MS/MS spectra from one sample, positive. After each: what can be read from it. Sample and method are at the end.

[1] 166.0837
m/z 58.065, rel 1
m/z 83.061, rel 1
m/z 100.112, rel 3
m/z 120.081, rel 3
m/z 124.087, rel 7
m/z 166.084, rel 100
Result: By mass alone: 124.087 C6H10N3+, 58.065 C3H8N+. No confident formula. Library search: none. Collision energy 30.

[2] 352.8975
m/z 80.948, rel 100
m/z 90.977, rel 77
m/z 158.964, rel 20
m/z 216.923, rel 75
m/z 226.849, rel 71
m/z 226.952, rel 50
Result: Likely inorganic or metal-containing ion. Collision energy 30.

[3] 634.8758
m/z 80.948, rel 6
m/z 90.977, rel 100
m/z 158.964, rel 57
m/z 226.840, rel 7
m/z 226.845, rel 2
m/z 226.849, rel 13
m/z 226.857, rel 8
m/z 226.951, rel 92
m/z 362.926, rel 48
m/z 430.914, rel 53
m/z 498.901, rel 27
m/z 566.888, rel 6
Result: Likely inorganic or metal-containing ion. Collision energy 30.

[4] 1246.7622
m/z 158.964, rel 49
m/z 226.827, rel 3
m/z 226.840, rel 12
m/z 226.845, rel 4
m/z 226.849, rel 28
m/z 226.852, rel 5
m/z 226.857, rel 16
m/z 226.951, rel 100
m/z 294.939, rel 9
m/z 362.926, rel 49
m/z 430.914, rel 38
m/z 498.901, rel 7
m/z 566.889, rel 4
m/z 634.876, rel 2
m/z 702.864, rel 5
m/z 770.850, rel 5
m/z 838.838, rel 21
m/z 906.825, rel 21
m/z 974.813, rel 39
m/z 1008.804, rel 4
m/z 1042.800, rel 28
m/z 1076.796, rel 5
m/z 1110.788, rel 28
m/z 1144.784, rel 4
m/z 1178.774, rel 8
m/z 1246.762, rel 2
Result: Likely salt cluster ion: C18O18F27Na10+. Collision energy 30.

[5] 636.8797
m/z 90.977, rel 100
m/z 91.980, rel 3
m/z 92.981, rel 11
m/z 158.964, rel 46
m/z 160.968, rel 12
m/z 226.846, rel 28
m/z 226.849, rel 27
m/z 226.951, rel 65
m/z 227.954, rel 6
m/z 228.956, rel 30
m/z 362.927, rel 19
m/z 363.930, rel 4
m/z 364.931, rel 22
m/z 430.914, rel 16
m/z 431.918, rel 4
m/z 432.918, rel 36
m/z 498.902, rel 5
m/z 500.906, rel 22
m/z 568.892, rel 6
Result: Likely inorganic or metal-containing ion. Collision energy 30.

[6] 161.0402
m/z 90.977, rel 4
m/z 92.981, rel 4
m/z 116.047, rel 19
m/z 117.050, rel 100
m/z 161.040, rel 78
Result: Best ion formula, uncertain: C7H7NNaO2+. The selected precursor is its M+1 isotope peak. Collision energy 30.

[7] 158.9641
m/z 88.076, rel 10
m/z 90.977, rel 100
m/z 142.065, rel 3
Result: Likely inorganic or metal-containing ion. Collision energy 30.

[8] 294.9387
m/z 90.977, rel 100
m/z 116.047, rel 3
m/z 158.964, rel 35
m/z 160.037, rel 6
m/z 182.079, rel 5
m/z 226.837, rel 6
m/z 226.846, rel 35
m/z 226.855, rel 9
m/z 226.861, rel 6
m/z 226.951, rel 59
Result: Likely inorganic or metal-containing ion. Collision energy 30.
